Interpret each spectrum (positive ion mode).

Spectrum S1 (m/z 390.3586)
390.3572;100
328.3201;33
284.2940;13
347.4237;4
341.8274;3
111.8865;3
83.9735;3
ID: Tentative composition C22H48NO4+. Eluted at 59.2 min.

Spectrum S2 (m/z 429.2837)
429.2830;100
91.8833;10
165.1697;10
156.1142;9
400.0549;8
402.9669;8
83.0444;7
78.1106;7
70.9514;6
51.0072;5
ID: Tentative composition C21H42NaO7+. This ion alone may not settle the call. Eluted at 59.2 min.

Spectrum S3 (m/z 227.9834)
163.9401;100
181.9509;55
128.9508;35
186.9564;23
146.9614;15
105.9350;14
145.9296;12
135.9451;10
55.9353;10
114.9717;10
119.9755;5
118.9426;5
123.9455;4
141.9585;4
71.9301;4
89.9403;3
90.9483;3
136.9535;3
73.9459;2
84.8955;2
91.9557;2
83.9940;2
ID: Reads as inorganic or metal-containing ion. Eluted at 58.8 min.

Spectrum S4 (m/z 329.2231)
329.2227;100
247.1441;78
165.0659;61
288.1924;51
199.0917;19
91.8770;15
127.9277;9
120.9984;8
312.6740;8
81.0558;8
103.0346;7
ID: Ion C20H29N2O2+, likely [M+H]+ of C20H28N2O2; structure open. This scan alone may not settle the call. Eluted at 59.6 min.
Peak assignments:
- 329.2227 precursor
- 247.1441 C14H19N2O2+ (loss of C6H10)
- 165.0659 C8H9N2O2+
Possible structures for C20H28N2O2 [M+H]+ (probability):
- 4-N,4-N-dicyclohexylbenzene-1,4-dicarboxamide, NC(=O)c1ccc(C(=O)N(C2CCCCC2)C2CCCCC2)cc1: 0.33
- 1-N,4-N-dicyclohexylbenzene-1,4-dicarboxamide, O=C(NC1CCCCC1)c1ccc(C(=O)NC2CCCCC2)cc1: 0.08
- 1-N,3-N-bis(2-methylcyclopentyl)benzene-1,3-dicarboxamide, CC1CCCC1NC(=O)c1cccc(C(=O)NC2CCCC2C)c1: 0.03
- not listed: 0.56

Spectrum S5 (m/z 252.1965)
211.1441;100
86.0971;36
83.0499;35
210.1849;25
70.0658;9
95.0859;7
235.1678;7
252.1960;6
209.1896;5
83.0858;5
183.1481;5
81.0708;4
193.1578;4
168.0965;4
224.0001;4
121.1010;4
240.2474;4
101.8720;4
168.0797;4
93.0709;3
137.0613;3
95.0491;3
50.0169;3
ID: Composition C15H26NO2+; not identified further. This scan alone may not settle the call. Some main peaks are unassigned, so the spectrum may be mixed. Eluted at 58.7 min.

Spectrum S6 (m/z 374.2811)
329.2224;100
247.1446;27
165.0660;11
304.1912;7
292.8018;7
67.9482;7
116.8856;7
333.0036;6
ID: Ion C22H36N3O2+, likely [M+H]+ of C22H35N3O2; structure open. Eluted at 59.7 min.
Peak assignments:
- 329.2224 C20H29N2O2+ (loss of C2H7N)
- 247.1446 C14H19N2O2+
- 165.0660 C8H9N2O2+

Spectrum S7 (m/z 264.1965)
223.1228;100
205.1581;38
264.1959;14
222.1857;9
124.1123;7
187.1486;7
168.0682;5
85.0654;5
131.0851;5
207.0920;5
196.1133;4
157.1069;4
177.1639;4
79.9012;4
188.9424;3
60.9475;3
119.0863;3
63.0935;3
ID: Tentative composition C16H26NO2+. Some main peaks are unassigned, so the spectrum may be mixed. Eluted at 58.2 min.

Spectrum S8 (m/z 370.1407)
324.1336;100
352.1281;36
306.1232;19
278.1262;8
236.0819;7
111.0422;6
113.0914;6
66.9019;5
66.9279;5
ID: Ion C19H20N3O5+, likely [M+H]+ of C19H19N3O5; structure open. Eluted at 57.9 min.

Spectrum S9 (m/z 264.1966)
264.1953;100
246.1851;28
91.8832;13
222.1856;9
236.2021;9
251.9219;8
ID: Ion C16H26NO2+, likely [M+H]+ of C16H25NO2; structure open. Eluted at 57.5 min.
Peak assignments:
- 264.1953 precursor
- 246.1851 C16H24NO+ (loss of H2O)
- 236.2021 C15H26NO+ (loss of CO)
- 222.1856 C14H24NO+ (loss of C2H2O)
Possible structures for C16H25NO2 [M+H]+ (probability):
- Lycodoline, CC1CC2CC(=O)C3CCCN4CCCC2(O)C34C1: 0.28
- Fawcettimine, CC1CC2CC(=O)C3CCCN4CCCC23C4(O)C1: 0.17
- CC1CCC2(O)N3CCCC4C(=O)CC1C42CCC3: 0.06
- not listed: 0.49

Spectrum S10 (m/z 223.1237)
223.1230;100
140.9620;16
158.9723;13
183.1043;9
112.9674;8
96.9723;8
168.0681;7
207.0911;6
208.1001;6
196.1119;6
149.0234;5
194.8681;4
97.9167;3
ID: Composition C15H15N2+; not identified further. This scan alone may not settle the call. Eluted at 58.0 min.

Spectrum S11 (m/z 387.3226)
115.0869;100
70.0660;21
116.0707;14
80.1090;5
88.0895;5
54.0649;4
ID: Tentatively 3-hydroxyhexadecanoyl ornithine, CCCCCCCCCCCCCC(O)CC(=O)NC(CCCN)C(=O)O or a related isomer (C21H42N2O4, [M+H]+). Class: Carboxylic acids and derivatives. Eluted at 59.2 min.
Peak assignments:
- 116.0707 C5H10NO2+
- 115.0869 C5H11N2O+
- 70.0660 C4H8N+
Possible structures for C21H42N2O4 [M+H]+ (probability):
- 3-hydroxyhexadecanoyl ornithine, CCCCCCCCCCCCCC(O)CC(=O)NC(CCCN)C(=O)O: 0.55
- not listed: 0.45

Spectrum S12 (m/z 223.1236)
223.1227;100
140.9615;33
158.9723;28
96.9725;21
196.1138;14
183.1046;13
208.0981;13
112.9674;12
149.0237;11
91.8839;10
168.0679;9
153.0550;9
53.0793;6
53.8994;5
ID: Composition C15H15N2+; not identified further. This scan alone may not settle the call. Eluted at 58.7 min.

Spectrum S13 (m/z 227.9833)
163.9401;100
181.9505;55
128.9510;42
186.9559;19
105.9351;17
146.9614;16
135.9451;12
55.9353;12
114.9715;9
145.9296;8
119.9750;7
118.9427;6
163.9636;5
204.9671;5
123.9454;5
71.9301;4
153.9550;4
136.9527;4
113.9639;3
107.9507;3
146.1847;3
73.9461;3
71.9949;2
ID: Reads as inorganic or metal-containing ion. Eluted at 59.8 min.

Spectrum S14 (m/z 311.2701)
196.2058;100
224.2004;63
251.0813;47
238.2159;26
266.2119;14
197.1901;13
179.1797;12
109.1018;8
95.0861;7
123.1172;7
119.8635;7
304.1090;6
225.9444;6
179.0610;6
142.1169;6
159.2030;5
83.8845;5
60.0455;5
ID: Precursor loses C2H7N to 266.2119. By mass alone: 123.1172 C9H15+, 95.0861 C7H11+. Eluted at 59.4 min.

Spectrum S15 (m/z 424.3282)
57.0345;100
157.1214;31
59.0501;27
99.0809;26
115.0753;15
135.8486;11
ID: Tentatively C=CCOCC(C)OCC(C)OCC(C)OCC(C)OCC(C)OCC(C)O (C21H42O7, [M+NH4]+). Class: Organooxygen compounds. This scan alone may not settle the call. Eluted at 59.2 min.
Peak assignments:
- 115.0753 C6H11O2+
- 99.0809 C6H11O+
- 59.0501 C3H7O+
- 57.0345 C3H5O+
Possible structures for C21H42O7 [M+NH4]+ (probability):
- C=CCOCC(C)OCC(C)OCC(C)OCC(C)OCC(C)OCC(C)O: 0.56
- C=CCOC(C)COC(C)COC(C)COC(C)COC(C)COC(C)CO (in silico): 0.03
- not listed: 0.41

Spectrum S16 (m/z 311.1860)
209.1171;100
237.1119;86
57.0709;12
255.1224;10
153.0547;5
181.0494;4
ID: Ion C17H27O5+, likely [M+H]+ of C17H26O5; structure open. Eluted at 57.2 min.
Peak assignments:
- 255.1224 C13H19O5+ (loss of C4H8)
- 237.1119 C13H17O4+ (loss of C4H10O)
- 209.1171 C12H17O3+
- 181.0494 C9H9O4+
- 153.0547 C8H9O3+
- 57.0709 C4H9+

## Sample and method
Organism or sample type: Streptomyces coelicolor
Acquired on: Diones UltiMate 3000
Preparation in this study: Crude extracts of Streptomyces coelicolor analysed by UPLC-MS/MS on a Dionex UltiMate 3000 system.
Dataset: Streptomyces data August 2019
Tags: Streptomyces
MassIVE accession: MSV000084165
